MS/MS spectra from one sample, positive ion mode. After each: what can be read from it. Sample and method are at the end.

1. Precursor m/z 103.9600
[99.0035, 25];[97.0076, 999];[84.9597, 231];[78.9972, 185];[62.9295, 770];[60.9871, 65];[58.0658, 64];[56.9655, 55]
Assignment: Likely inorganic or metal-containing ion. It comes off at 2.1 min.

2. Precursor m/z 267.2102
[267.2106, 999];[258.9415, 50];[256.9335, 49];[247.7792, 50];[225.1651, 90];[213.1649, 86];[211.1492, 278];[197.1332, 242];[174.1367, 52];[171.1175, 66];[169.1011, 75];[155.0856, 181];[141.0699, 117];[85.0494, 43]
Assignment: Ion formula probably C20H27+. Possibly formed in the source. It comes off at 4.1 min.

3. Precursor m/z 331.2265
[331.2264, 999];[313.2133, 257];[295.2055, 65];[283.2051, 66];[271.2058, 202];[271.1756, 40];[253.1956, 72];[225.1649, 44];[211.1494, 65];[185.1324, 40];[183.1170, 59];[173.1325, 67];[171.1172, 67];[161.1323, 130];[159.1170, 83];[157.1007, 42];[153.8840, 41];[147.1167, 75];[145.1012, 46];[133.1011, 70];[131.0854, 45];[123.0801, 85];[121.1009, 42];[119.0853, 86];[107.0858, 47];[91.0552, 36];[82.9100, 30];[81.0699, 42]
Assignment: Likely formula C21H30O3 ([M+H]+, ion C21H31O3+). It comes off at 4.1 min.
Peak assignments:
- 331.2264 = C21H31O3+ precursor
- 295.2055 = C21H27O+ loss of 2 H2O
- 283.2051 = C20H27O+ loss of CH4O2
- 271.2058 = C19H27O+ loss of C2H4O2
- 253.1956 = C19H25+ loss of C2H6O3
- 185.1324 = C14H17+
- 183.1170 = C14H15+
- 173.1325 = C13H17+
- 171.1172 = C13H15+
- 161.1323 = C12H17+
- 159.1170 = C12H15+
- 157.1007 = C12H13+
- 147.1167 = C11H15+
- 145.1012 = C11H13+
- 133.1011 = C10H13+
- 131.0854 = C10H11+
- 123.0801 = C8H11O+
- 121.1009 = C9H13+
- 119.0853 = C9H11+
- 107.0858 = C8H11+
- 81.0699 = C6H9+
Candidates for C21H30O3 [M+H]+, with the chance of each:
- 16,17-Epoxypregnenolone, CC(=O)C12OC1CC1C3CC=C4CC(O)CCC4(C)C3CCC12C: 40%
- CC12CCC(O)CC1=CCC1C2CCC2(C)C1CCC21OCC1=O: 9%
- CC(=O)C1CCC2C3CCC4CC(=O)CCC4(C)C3C3CC12CO3: 7%
- CC(=O)C12CC3C4CC=C5CC(O)CCC5(C)C4CCC3(C)C1O2: 5%
- not listed: 39%

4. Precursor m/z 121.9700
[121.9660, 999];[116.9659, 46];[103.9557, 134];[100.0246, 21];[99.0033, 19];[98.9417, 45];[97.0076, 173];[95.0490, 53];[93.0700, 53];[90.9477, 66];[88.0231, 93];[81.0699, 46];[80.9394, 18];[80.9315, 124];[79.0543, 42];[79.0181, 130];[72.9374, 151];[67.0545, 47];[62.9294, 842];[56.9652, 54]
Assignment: Likely inorganic or metal-containing ion. It comes off at 4.2 min.

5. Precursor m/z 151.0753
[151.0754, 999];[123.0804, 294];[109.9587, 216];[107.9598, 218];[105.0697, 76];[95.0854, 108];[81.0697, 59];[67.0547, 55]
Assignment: Likely formula C9H10O2 ([M+H]+, ion C9H11O2+). It comes off at 4.3 min.
Peak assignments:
- 151.0754 = C9H11O2+ precursor
- 123.0804 = C8H11O+ loss of CO
- 105.0697 = C8H9+ loss of CH2O2
- 95.0854 = C7H11+ loss of C2O2
- 81.0697 = C6H9+ loss of C3H2O2
- 67.0547 = C5H7+ loss of C4H4O2
Candidates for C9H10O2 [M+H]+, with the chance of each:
- 3,3-dimethyl-6-oxocyclohexa-1,4-diene-1-carbaldehyde, CC1(C)C=CC(=O)C(C=O)=C1: 16%
- 2-Ethyl-4-(2-furanyl)-2-propenal, CCC(C=O)=Cc1ccco1: 9%
- 3-(3-methyl-2-oxocyclopent-3-en-1-ylidene)propanal, CC1=CCC(=CCC=O)C1=O: 8%
- 3-methyl-5,6-dihydro-4H-1-benzofuran-2-one, CC1=C2CCCC=C2OC1=O: 6%
- not listed: 61%

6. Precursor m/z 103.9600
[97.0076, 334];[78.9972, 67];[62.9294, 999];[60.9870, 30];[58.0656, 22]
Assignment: Likely inorganic or metal-containing ion. It comes off at 4.6 min.

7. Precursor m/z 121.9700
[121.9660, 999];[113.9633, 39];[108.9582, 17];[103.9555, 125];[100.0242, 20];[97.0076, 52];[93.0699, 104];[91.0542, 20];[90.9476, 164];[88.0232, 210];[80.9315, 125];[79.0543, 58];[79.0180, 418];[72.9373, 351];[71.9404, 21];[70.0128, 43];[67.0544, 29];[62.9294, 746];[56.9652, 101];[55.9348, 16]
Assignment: Likely inorganic or metal-containing ion. It comes off at 5.4 min.

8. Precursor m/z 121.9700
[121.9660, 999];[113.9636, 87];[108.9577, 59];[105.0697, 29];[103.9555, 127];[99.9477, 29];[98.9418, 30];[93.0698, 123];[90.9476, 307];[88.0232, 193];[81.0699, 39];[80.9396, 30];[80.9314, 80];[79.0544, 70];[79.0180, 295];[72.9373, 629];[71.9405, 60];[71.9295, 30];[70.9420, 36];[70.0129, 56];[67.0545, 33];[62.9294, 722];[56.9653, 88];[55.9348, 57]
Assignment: Likely inorganic or metal-containing ion. It comes off at 6.8 min.

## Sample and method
Species: Rattus norvegicus
MS platform: Q Exactive
Preparation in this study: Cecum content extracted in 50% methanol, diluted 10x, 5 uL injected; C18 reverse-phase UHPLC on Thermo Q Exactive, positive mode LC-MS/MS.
Setting: site MI
Material: cecum
Extract: 50% MeOH
Method: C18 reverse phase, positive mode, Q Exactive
Dataset: CMI - SEED - Cecum Metabolomics
Repository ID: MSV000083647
